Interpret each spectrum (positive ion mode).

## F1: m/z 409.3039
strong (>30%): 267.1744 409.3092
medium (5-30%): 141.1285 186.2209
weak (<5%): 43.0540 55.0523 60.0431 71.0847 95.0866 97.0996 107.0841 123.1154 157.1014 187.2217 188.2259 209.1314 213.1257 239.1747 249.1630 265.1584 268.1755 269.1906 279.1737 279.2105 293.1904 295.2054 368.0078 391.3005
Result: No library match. Ranked ion formulas (unconfirmed): C23H41N2O4+ 0.09. It comes off at 8.4 min.

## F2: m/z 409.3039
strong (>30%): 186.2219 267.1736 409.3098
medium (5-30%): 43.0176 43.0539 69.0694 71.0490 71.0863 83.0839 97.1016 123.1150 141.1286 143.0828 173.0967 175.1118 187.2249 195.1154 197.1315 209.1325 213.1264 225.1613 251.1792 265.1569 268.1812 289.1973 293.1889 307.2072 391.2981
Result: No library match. No confident formula. Fragments with one fitting formula: 97.1016 C7H13+, 71.0863 C5H11+, 69.0694 C5H9+, 43.0539 C3H7+, 43.0176 C2H3O+. It comes off at 8.4 min.

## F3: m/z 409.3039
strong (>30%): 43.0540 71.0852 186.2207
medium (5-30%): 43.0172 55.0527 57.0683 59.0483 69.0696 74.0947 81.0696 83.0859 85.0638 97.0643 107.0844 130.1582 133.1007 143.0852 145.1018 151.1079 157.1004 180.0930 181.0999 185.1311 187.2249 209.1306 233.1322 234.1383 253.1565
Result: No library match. Ranked ion formulas (unconfirmed): C23H41N2O4+ 0.34. Fragments with one fitting formula: 157.1004 C12H13+, 145.1018 C11H13+, 143.0852 C11H11+, 133.1007 C10H13+, 130.1582 C8H20N+, 83.0859 C6H11+, 81.0696 C6H9+, 71.0852 C5H11+, 69.0696 C5H9+, 59.0483 C3H7O+, 43.0540 C3H7+, 43.0172 C2H3O+. It comes off at 8.4 min.

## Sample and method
Organism: Penicillium atrosanguineum
MS platform: 6545 Q-TOF LC/MS
Study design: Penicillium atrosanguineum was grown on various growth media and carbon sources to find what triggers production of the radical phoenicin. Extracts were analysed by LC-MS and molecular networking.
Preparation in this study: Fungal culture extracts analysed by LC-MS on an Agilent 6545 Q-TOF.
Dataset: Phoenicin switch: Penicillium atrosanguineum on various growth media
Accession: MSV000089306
